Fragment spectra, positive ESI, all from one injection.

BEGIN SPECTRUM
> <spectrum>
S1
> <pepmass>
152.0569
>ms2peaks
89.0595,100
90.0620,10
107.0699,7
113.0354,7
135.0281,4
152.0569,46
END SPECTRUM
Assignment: The ion is C5H6N5O+. This scan alone may not settle the call. Some main peaks are unassigned, so the spectrum may be mixed. RT = 32 s

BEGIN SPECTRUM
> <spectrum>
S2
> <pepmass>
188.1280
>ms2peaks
84.0809,27 (C5H10N+)
86.0960,30 (C5H12N+)
88.0393,18 (C3H6NO2+)
88.1120,33 (C5H14N+)
100.1166,9
128.1065,8 (C7H14NO+ (loss of C2H4O2))
130.0853,100 (C6H12NO2+ (loss of C3H6O))
131.0910,6
141.0597,6
141.1028,11
142.0857,8 (C7H12NO2+ (loss of C2H6O))
142.1210,8
147.1165,12
188.1289,21 (C9H18NO3+ (precursor))
END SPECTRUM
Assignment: Ion C9H18NO3+, likely [M+H]+ of C9H17NO3; structure open. RT = 36 s

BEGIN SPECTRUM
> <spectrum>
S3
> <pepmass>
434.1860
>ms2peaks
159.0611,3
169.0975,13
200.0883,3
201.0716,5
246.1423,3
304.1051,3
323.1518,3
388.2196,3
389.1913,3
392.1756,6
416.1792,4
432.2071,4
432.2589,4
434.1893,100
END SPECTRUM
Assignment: Neutral losses: C2H2O to 392.1756. RT = 42 s

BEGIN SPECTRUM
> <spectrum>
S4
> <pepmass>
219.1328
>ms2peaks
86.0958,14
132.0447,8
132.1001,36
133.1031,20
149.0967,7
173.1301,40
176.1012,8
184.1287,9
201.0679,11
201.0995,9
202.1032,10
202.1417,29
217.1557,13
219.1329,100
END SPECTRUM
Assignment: Ion formula probably C9H19N2O4+. This scan alone may not settle the call. RT = 44 s

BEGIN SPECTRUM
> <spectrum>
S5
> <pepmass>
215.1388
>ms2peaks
116.0708,90 (C5H10NO2+ (loss of C5H9NO))
117.0770,7
118.0847,6
127.0905,8
128.0680,6
137.0740,11
151.1257,5
156.0683,5
168.0643,6
186.0929,6
197.0348,28
198.0797,15
199.1088,10
215.1376,100 (C10H19N2O3+ (precursor))
END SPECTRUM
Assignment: Ion C10H19N2O3+, likely [M+H]+ of C10H18N2O3; structure open. Likely class: Carboxylic acids and derivatives. RT = 45 s

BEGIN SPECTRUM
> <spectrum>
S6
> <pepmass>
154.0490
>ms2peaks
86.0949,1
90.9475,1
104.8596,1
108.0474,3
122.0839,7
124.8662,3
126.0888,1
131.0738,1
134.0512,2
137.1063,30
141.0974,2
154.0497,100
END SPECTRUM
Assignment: Ion formula probably C7H8NO3+. This scan alone may not settle the call. RT = 45 s

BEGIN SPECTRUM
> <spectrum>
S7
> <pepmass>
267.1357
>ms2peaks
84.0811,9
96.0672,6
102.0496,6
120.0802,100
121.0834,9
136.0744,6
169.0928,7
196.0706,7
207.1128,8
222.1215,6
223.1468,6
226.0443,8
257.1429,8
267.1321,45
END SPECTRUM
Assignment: Fragments with one fitting formula: 120.0802 C8H10N+, 84.0811 C5H10N+. RT = 45 s

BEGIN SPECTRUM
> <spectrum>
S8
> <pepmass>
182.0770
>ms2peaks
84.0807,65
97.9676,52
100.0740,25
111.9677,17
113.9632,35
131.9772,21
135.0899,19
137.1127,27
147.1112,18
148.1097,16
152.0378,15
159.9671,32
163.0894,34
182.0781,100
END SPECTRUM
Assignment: Fragments with one fitting formula: 84.0807 C5H10N+. RT = 47 s

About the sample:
Sample origin: Homo sapiens
MS platform: maXis
Study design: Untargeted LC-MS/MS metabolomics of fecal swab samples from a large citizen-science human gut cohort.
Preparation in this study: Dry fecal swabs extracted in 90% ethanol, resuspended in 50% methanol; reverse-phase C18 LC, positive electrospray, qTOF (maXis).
Material: feces
Clinical group: unhealthy (not otherwise specified)
Extract: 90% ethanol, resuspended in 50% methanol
Project: AmericanGut3K dataset
Repository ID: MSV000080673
